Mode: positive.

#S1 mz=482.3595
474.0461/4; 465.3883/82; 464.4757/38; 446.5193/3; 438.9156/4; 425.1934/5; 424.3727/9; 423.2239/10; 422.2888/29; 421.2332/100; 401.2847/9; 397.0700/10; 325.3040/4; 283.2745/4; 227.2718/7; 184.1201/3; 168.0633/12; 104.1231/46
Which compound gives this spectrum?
The ion is C24H53NO6P+. A better scan would help confirm this. Much of the strong signal is not assigned to this ion. Retention 8.5 min.

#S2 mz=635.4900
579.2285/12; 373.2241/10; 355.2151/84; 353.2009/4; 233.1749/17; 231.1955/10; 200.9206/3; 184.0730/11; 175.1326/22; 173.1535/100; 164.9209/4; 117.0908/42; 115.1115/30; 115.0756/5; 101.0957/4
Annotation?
Small ions: 173.1535 C10H21O2+, 117.0908 C6H13O2+, 115.1115 C7H15O+, 115.0756 C6H11O2+. Tentative formulas, best first: C35H71O7S+ 0.15; C37H68N2O4P+ 0.12. Retention 8.7 min.

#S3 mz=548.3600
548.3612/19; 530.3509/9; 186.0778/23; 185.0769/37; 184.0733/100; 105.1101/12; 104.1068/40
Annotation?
Tentatively the lipid LPC 20:3 (C28H52NO7P, [M+H]+). The selected precursor is its M+2 isotope peak. Retention 7.4 min.

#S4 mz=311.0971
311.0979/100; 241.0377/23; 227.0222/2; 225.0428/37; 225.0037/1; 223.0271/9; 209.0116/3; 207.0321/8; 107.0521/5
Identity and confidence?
Reads as siloxane background ion. Retention 8.4 min.

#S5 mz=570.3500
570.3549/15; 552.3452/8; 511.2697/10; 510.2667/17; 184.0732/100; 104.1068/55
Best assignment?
Small ions: 104.1068 C5H14NO+. Often a marker: 104.1068 (choline); isomers are possible. Tentative formulas, best first: C28H54NNaO7P+ 0.12. Retention 7.4 min.

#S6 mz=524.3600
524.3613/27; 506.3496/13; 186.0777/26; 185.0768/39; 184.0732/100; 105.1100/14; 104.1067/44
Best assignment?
Ion formula probably C26H53NO7P+. The selected precursor is its M+2 isotope peak. Retention 7.8 min.

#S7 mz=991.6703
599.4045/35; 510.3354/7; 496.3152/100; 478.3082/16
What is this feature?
The ion is C48H101N2O14P2+. A better scan would help confirm this. Retention 7.7 min.
Peak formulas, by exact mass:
599.4045 C28H60N2O9P+
478.3082 C27H45NO4P+

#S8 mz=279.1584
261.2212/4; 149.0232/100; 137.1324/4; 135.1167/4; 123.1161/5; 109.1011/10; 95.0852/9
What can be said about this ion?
[M+H]+ of C16H22O4; a weak lead is Dibutyl phthalate, CCCCOC(=O)c1ccccc1C(=O)OCCCC or something close to it. Class: Benzene and substituted derivatives. Retention 8.4 min.
Peak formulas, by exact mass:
149.0232 C8H5O3+
135.1167 C10H15+
123.1161 C9H15+
109.1011 C8H13+
95.0852 C7H11+
Ranked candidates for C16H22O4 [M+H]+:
0.51 Dibutyl phthalate, CCCCOC(=O)c1ccccc1C(=O)OCCCC
0.07 Diisobutyl phthalate, CC(C)COC(=O)c1ccccc1C(=O)OCC(C)C
0.05 MEHP, CCCCC(CC)COC(=O)c1ccccc1C(=O)O
0.37 something else

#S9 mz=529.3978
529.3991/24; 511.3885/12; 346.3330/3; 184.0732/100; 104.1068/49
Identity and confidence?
Mass differences fit H2O to 511.3885. Tentative formulas, best first: C32H53N2O4+ 0.75. If right, neutral C32H52N2O4, [M+H]+. If C32H53N2O4+: fragments: 511.3885 C32H51N2O3+, 104.1068 C5H14NO+. Retention 7.9 min.

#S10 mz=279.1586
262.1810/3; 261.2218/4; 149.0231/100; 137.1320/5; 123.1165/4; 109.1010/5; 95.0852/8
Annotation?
[M+H]+ of C16H22O4; a weak lead is Dibutyl phthalate, CCCCOC(=O)c1ccccc1C(=O)OCCCC or something close to it. Class: Benzene and substituted derivatives. Retention 8.8 min.
Peak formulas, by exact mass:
149.0231 C8H5O3+
137.1320 C10H17+
123.1165 C9H15+
109.1010 C8H13+
95.0852 C7H11+
Ranked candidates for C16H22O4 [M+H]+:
0.51 Dibutyl phthalate, CCCCOC(=O)c1ccccc1C(=O)OCCCC
0.07 Diisobutyl phthalate, CC(C)COC(=O)c1ccccc1C(=O)OCC(C)C
0.05 MEHP, CCCCC(CC)COC(=O)c1ccccc1C(=O)O
0.37 something else

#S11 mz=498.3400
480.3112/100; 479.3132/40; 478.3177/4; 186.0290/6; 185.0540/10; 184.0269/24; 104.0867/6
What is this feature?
Ion formula probably C27H48NO7+. A better scan would help confirm this. Retention 7.7 min.

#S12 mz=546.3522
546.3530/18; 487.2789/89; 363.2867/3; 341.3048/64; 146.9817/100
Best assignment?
Likely the lipid LPC 18:0 (C26H54NO7P, [M+Na]+). Retention 8.8 min.
Peak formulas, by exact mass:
546.3530 C26H54NNaO7P+ (precursor)
487.2789 C23H45NaO7P+
341.3048 C21H41O3+
146.9817 C2H5NaO4P+

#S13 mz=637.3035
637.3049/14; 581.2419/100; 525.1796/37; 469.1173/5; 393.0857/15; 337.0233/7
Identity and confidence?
Ion formula probably C33H51O8P2+. This ion alone may not settle the call. Retention 8.1 min.
Peak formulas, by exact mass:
637.3049 C33H51O8P2+ (precursor)
581.2419 C29H43O8P2+
525.1796 C25H35O8P2+
469.1173 C21H27O8P2+
393.0857 C15H23O8P2+
337.0233 C11H15O8P2+

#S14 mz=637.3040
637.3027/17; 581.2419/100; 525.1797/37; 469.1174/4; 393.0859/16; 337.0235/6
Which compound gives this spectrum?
Mass differences fit C4H8 to 581.2419. Tentative formulas, best first: C29H49O15+ 0.49. Retention 8.7 min.

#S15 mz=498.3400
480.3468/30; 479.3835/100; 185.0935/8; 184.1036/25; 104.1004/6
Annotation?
Ion formula probably C27H48NO7+. A better scan would help confirm this. Much of the strong signal is not assigned to this ion. Retention 7.5 min.

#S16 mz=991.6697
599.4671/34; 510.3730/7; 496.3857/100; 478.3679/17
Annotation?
The ion is C48H101N2O14P2+. A better scan would help confirm this. Retention 7.6 min.
Peak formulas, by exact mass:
599.4671 C30H69N2O5P2+
510.3730 C36H48NO+
496.3857 C28H52N2O5+•
478.3679 C32H48NO2+

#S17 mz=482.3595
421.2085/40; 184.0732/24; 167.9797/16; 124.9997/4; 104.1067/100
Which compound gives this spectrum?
Likely the lipid LPC O-16:0 (C24H52NO6P, [M+H]+). Retention 8.5 min.
Peak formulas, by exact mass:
184.0732 C5H15NO4P+
104.1067 C5H14NO+

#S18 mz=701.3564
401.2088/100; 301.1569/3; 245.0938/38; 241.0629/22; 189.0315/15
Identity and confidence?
Ion formula probably C35H59O10P2+. Retention 8.6 min.
Peak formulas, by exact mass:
401.2088 C20H34O6P+
245.0938 C11H18O4P+
241.0629 C11H14O4P+
189.0315 C7H10O4P+

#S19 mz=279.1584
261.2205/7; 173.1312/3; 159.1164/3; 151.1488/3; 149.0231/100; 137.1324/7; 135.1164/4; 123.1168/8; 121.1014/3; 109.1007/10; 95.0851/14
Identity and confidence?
[M+H]+ of C16H22O4; a weak lead is Dibutyl phthalate, CCCCOC(=O)c1ccccc1C(=O)OCCCC or something close to it. Class: Benzene and substituted derivatives. Retention 8.2 min.
Peak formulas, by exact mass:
149.0231 C8H5O3+
137.1324 C10H17+
135.1164 C10H15+
123.1168 C9H15+
109.1007 C8H13+
95.0851 C7H11+
Ranked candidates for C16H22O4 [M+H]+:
0.50 Dibutyl phthalate, CCCCOC(=O)c1ccccc1C(=O)OCCCC
0.07 Diisobutyl phthalate, CC(C)COC(=O)c1ccccc1C(=O)OCC(C)C
0.05 MEHP, CCCCC(CC)COC(=O)c1ccccc1C(=O)O
0.38 something else

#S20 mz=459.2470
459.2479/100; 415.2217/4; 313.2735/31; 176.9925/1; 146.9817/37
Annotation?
[M+Na]+ of C21H41O7P; a weak lead is C=COP(=O)(O)OCC(O)COC(=O)CCCCCCCCCCCCCCC or something close to it. Class: Glycerophospholipids. Retention 7.7 min.
Peak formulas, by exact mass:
459.2479 C21H41NaO7P+ (precursor)
415.2217 C19H37NaO6P+
313.2735 C19H37O3+
146.9817 C2H5NaO4P+
Ranked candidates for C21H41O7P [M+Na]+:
0.25 C=COP(=O)(O)OCC(O)COC(=O)CCCCCCCCCCCCCCC
0.10 CCCCCCCCCCCCCCCC(=O)OCC(O)COP1(=O)OCCO1 (in silico)
0.65 something else

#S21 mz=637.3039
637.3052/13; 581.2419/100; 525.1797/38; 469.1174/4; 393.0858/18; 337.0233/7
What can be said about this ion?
Mass differences fit C4H8 to 581.2419. Tentative formulas, best first: C33H51O8P2+ 0.46. Retention 8.3 min.

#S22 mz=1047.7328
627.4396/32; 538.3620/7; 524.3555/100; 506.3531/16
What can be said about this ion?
The ion is C52H109N2O14P2+. A better scan would help confirm this. Much of the strong signal is not assigned to this ion. Retention 9.2 min.

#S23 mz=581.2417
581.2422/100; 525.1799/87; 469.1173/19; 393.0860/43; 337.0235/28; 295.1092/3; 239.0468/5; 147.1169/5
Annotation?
Mass differences fit C4H8 to 525.1799. Small ions: 147.1169 C11H15+. Tentative formulas, best first: C29H43O8P2+ 0.29. Retention 8.2 min.

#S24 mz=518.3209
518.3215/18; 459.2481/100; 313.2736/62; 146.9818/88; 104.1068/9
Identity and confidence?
Tentatively the lipid LPC 16:0 (C24H50NO7P, [M+Na]+). Retention 7.4 min.
Peak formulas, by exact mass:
518.3215 C24H50NNaO7P+ (precursor)
459.2481 C21H41NaO7P+
313.2736 C19H37O3+
146.9818 C2H5NaO4P+
104.1068 C5H14NO+

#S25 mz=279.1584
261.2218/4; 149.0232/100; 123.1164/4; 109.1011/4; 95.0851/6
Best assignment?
[M+H]+ of C16H22O4; a weak lead is Dibutyl phthalate, CCCCOC(=O)c1ccccc1C(=O)OCCCC or something close to it. Class: Benzene and substituted derivatives. Retention 9.0 min.
Peak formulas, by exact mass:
149.0232 C8H5O3+
109.1011 C8H13+
95.0851 C7H11+
Ranked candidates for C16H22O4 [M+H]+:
0.52 Dibutyl phthalate, CCCCOC(=O)c1ccccc1C(=O)OCCCC
0.07 Diisobutyl phthalate, CC(C)COC(=O)c1ccccc1C(=O)OCC(C)C
0.05 MEHP, CCCCC(CC)COC(=O)c1ccccc1C(=O)O
0.36 something else

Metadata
Source: Homo sapiens
Mass spectrometer: LTQ Velos ETD
Material: blood plasma
Clinical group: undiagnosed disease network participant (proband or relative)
Method: LC-MS/MS lipidomics positive mode
Study: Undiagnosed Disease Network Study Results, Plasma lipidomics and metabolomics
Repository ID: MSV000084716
